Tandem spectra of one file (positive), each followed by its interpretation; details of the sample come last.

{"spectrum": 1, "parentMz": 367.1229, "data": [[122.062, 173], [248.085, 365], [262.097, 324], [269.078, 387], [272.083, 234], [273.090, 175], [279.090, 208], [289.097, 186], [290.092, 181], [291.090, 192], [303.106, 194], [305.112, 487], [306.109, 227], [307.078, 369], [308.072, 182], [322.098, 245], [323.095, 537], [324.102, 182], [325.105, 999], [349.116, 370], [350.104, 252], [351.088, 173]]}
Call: Neutral losses: CH3NO to 322.098, CH2O2 + H2O to 303.106. Observed at 3.0 min.

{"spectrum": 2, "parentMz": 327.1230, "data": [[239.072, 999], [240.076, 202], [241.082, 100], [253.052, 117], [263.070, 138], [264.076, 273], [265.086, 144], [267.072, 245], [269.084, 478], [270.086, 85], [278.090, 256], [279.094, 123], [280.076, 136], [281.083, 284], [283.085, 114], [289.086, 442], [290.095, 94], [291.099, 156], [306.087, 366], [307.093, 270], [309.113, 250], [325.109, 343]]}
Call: Ion formula probably C19H19O5+. (p = 0.59). Observed at 3.0 min.
Fragment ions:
309.113: C19H17O4+ loss of H2O
291.099: C19H15O3+ loss of 2 H2O
281.083: C17H13O4+ loss of C2H6O
269.084: C16H13O4+ loss of C3H6O
265.086: C17H13O3+ loss of C2H6O2
263.070: C17H11O3+ loss of C2H8O2
253.052: C15H9O4+ loss of C4H10O
239.072: C15H11O3+ loss of C4H8O2

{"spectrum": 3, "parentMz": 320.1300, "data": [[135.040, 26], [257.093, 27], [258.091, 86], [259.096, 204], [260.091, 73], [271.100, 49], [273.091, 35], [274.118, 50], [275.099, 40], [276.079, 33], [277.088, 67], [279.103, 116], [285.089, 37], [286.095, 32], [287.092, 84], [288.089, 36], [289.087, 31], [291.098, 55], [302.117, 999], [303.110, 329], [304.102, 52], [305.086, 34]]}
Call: Ion formula probably C20H18NO3+. (p = 0.59). Observed at 3.0 min.
Fragment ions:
302.117: C20H16NO2+ loss of H2O
279.103: C18H15O3+ loss of C2H3N
277.088: C18H13O3+ loss of C2H5N
258.091: C18H12NO+ loss of C2H6O2

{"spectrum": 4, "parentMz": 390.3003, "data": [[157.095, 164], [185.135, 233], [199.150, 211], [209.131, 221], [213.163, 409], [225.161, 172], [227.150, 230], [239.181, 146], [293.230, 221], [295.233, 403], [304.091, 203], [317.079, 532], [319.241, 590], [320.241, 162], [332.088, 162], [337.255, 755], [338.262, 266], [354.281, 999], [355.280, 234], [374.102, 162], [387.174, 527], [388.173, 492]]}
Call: Ion formula probably C24H40NO3+. (p = 0.59). Observed at 3.1 min.
Structure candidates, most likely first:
CC(CCC(N)=O)C1CCC2C3C(O)CC4CC(O)CCC4(C)C3CC(O)C12C as [M+H-H2O]+ (0.20)
CC(CCC(N)=O)C1CCC2C3C(=O)CC4CC(O)CCC4(C)C3CCC12C as [M+H]+ (0.03)
other (0.77)
Fragment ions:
354.281: C24H36NO+ loss of 2 H2O
337.255: C24H33O+ loss of 2 H2O + NH3
319.241: C24H31+ loss of H9NO3
213.163: C16H21+
209.131: C16H17+
199.150: C15H19+
185.135: C14H17+

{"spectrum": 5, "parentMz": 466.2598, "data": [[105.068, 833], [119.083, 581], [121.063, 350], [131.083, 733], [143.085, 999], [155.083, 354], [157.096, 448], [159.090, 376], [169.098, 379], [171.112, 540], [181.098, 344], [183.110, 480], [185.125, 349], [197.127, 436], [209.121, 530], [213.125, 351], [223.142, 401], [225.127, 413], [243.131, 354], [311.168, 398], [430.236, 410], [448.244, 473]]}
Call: Neutral losses: H2O to 448.244, 2 H2O to 430.236. Observed at 3.1 min.

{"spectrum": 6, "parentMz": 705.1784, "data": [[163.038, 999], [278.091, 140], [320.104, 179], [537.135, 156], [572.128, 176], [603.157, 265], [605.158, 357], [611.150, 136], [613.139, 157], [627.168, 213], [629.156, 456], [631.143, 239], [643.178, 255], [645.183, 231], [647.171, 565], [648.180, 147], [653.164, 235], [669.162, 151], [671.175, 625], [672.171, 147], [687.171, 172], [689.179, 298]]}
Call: Ranked ion formulas (unconfirmed): C29H34N2NaO17+, score 0.09. Observed at 3.1 min.

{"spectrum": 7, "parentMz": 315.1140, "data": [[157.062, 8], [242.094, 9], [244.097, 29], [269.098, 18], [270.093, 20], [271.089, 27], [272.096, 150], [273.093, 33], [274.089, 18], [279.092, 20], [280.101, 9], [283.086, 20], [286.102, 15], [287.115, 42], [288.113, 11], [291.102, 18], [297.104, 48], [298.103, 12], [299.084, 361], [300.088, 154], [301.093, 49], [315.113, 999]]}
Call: Ion C20H15N2O2+, likely [M+H]+ of C20H14N2O2; structure open. (p = 0.71). Observed at 3.1 min.
Fragment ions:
315.113: precursor
299.084: C19H11N2O2+ loss of CH4
297.104: C20H13N2O+ loss of H2O
287.115: C19H15N2O+ loss of CO
283.086: C19H11N2O+ loss of CH4O
279.092: C20H11N2+ loss of 2 H2O
274.089: C18H12NO2+ loss of C2H3N
273.093: C19H13O2+ loss of CH2N2
271.089: C18H11N2O+ loss of C2H4O
270.093: C19H12NO+ loss of CH3NO

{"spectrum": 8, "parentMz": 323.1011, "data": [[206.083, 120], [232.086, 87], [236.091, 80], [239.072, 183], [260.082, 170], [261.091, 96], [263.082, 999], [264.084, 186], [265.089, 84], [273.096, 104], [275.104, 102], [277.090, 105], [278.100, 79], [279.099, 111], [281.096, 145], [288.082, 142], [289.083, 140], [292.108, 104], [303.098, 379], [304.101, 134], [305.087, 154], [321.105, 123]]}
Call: Reads as iron adduct ion (FeC12H27O4S+). (p = 0.71). Observed at 3.2 min.

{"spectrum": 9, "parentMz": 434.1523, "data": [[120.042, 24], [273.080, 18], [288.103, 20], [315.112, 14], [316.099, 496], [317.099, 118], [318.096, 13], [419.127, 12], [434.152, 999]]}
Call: Ranked ion formulas (unconfirmed): C27H20N3O3+, score 0.35; C24H24N3O3S+, score 0.12. Observed at 3.2 min.

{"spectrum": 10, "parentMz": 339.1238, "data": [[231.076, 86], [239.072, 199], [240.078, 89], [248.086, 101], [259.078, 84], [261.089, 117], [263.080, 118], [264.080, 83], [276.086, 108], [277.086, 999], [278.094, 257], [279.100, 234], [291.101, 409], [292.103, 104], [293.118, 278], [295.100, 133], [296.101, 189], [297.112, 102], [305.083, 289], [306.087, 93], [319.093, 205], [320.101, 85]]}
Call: Ion C20H19O5+, likely [M+H]+ of C20H18O5; structure open. (p = 0.82). Observed at 3.2 min.
Fragment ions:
305.083: C19H13O4+ loss of CH6O
297.112: C18H17O4+ loss of C2H2O
293.118: C19H17O3+ loss of CH2O2
291.101: C19H15O3+ loss of CH4O2
279.100: C18H15O3+ loss of C2H4O2
277.086: C18H13O3+ loss of C2H6O2
261.089: C18H13O2+ loss of C2H6O3
259.078: C18H11O2+ loss of C2H8O3
239.072: C15H11O3+

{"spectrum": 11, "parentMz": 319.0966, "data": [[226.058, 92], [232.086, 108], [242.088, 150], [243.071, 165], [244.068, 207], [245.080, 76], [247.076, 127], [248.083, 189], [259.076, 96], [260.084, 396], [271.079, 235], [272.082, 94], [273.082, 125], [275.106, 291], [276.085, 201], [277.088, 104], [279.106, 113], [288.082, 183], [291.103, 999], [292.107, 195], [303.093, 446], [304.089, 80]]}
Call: Composition C20H15O4+; not identified further. A better scan would help confirm this. (p = 0.95). Observed at 3.2 min.
Fragment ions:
291.103: C19H15O3+ loss of CO
277.088: C18H13O3+ loss of C2H2O
275.106: C19H15O2+ loss of CO2
259.076: C18H11O2+ loss of C2H4O2
247.076: C17H11O2+ loss of C3H4O2

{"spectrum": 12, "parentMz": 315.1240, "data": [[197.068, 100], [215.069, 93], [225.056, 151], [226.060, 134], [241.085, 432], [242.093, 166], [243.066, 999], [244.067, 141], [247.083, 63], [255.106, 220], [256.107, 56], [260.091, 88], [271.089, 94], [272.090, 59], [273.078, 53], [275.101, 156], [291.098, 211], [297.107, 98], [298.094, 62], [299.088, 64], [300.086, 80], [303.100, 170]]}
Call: Ion formula probably C18H19O5+. A better scan would help confirm this. (p = 0.86). Observed at 3.2 min.
Fragment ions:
299.088: C17H15O5+ loss of CH4
273.078: C15H13O5+ loss of C3H6
243.066: C14H11O4+ loss of C4H8O
241.085: C15H13O3+ loss of C3H6O2
225.056: C14H9O3+ loss of C4H10O2
215.069: C13H11O3+

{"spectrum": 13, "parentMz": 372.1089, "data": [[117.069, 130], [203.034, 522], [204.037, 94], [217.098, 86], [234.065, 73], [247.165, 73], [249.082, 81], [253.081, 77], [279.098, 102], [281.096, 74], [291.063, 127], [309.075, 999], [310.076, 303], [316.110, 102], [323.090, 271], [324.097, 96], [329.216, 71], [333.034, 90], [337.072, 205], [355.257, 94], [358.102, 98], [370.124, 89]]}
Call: Ion formula probably C19H18NO7+. (p = 0.57). Observed at 3.3 min.
Fragment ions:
337.072: C19H13O6+ loss of H2O + NH3
309.075: C18H13O5+ loss of CH5NO2
291.063: C18H11O4+ loss of CH7NO3
203.034: C11H7O4+
117.069: C9H9+

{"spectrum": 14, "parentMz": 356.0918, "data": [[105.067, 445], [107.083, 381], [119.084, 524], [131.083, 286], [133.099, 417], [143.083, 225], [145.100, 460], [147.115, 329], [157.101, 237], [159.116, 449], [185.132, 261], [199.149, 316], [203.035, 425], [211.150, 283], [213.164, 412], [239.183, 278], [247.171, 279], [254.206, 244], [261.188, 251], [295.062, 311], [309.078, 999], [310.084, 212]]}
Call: Ranked ion formulas (unconfirmed): C14H18N3O6S+, score 0.54. Top candidate: [M+H]+ of C14H17N3O6S. Under C14H18N3O6S+: assigned ions: 159.116 C12H15+, 157.101 C12H13+, 147.115 C11H15+, 145.100 C11H13+, 143.083 C6H11N2O2+, 133.099 C10H13+, 131.083 C5H11N2O2+, 119.084 C9H11+, 107.083 C3H11N2O2+, 105.067 C3H9N2O2+. Observed at 3.3 min.

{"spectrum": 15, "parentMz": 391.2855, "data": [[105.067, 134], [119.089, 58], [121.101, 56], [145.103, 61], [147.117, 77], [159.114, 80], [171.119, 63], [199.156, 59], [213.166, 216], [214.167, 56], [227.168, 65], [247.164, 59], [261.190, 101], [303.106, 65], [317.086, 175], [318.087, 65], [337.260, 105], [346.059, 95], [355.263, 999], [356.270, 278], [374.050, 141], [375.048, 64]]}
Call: Ion C24H39O4+, likely [M+H]+ of C24H38O4; structure open. (p = 0.71). Observed at 3.4 min.
Fragment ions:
355.263: C24H35O2+ loss of 2 H2O
213.166: C16H21+
147.117: C11H15+
145.103: C11H13+
121.101: C9H13+

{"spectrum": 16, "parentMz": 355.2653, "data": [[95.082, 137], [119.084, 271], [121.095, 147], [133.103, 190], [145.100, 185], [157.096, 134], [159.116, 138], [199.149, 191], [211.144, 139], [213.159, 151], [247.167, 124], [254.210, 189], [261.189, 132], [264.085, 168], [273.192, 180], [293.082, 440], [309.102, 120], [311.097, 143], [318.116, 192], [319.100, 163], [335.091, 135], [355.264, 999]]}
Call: Composition C24H35O2+; not identified further. A better scan would help confirm this. Much of the strong signal is not assigned to this ion. Observed at 3.4 min.

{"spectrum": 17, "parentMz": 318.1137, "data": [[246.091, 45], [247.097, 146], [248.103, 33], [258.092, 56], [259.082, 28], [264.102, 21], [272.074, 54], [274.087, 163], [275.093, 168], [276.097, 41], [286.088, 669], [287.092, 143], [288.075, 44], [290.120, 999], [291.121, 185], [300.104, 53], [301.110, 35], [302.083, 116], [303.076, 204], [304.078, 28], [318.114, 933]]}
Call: Ion C20H16NO3+, likely [M+H]+ of C20H15NO3; structure open. (p = 0.78). Observed at 3.4 min.
Fragment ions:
318.114: precursor
302.083: C19H12NO3+ loss of CH4
300.104: C20H14NO2+ loss of H2O
290.120: C19H16NO2+ loss of CO
286.088: C19H12NO2+ loss of CH4O
274.087: C18H12NO2+ loss of C2H4O
258.092: C18H12NO+ loss of C2H4O2
246.091: C17H12NO+ loss of C3H4O2

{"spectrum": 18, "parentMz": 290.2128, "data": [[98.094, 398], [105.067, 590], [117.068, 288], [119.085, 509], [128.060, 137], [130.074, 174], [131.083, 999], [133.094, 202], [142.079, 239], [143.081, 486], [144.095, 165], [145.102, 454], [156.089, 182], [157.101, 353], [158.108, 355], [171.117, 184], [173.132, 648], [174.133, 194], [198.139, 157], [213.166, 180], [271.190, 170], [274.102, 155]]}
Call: Ion C18H28NO2+, likely [M+H]+ of C18H27NO2; structure open. (p = 0.81). Observed at 3.5 min.
Fragment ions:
213.166: C16H21+ loss of C2H7NO2
173.132: C13H17+
171.117: C13H15+
157.101: C12H13+
145.102: C11H13+
119.085: C9H11+
117.068: C9H9+

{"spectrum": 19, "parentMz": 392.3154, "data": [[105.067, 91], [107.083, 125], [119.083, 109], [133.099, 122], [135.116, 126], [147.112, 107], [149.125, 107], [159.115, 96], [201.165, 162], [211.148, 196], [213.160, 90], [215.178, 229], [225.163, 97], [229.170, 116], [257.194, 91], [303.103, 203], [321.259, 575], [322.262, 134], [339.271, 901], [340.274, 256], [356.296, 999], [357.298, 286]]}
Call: Ion C24H42NO3+, likely [M+H]+ of C24H41NO3; structure open. (p = 0.70). Observed at 3.5 min.
Structure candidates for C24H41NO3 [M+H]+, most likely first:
CC(CCC(N)=O)C1CCC2C3CCC4CC(O)CCC4(C)C3CC(O)C12C (0.33)
CC(CCC(N)=O)C1CCC2C3C(O)CC4CC(O)CCC4(C)C3CCC12C (0.05)
other (0.62)
Fragment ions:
356.296: C24H38NO+ loss of 2 H2O
339.271: C24H35O+ loss of 2 H2O + NH3
321.259: C24H33+ loss of H9NO3
215.178: C16H23+
211.148: C16H19+
201.165: C15H21+
135.116: C10H15+
133.099: C10H13+

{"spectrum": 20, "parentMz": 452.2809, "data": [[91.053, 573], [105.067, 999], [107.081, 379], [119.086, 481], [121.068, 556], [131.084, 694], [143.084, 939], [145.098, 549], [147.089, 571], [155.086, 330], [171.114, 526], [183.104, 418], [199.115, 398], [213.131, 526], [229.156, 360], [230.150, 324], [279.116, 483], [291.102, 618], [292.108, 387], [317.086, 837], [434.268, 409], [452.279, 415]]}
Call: Ion formula probably C28H38NO4+. Observed at 3.5 min.

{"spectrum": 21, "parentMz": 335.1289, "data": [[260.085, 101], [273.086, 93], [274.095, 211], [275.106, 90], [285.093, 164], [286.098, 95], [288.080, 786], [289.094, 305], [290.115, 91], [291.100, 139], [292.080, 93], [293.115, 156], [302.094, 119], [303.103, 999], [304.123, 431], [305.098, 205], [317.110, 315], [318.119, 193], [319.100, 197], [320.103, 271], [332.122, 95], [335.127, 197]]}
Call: Ion formula probably C21H19O4+. (p = 0.76). Observed at 3.6 min.
Fragment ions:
335.127: precursor
319.100: C20H15O4+ loss of CH4
303.103: C20H15O3+ loss of CH4O
293.115: C19H17O3+ loss of C2H2O
291.100: C19H15O3+ loss of C2H4O
285.093: C20H13O2+ loss of CH6O2
275.106: C19H15O2+ loss of C2H4O2

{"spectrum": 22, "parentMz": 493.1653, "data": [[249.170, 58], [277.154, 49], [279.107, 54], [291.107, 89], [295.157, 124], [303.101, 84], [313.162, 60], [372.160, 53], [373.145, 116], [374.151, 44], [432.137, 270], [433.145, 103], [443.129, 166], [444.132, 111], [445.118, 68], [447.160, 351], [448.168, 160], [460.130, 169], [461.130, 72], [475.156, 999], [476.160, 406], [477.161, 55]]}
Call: Neutral losses: H2O to 475.156, CH2O2 to 447.160, C2H4O2 to 433.145. Ranked ion formulas (unconfirmed): C19H29N2O13+, score 0.44; C23H29N2O8S+, score 0.30. Observed at 3.6 min.

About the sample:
Source: Streptomyces sp. QL37
Instrument: microTOF LC
Study design: Extracts of Streptomyces sp. QL37 wild type, lug gene mutants and strains with lug genes expressed from an ermE promoter were grown on MM and R5 media and analysed alongside media controls and a lugdunomycin standard. The design tests the role of lug genes in lugdunomycin production.
Preparation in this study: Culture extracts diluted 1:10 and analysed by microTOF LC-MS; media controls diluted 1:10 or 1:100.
Medium: R5 medium
Genotype: overexpression of lugOIII under ermE promoter
Title: Streptomyces species QL37 standards
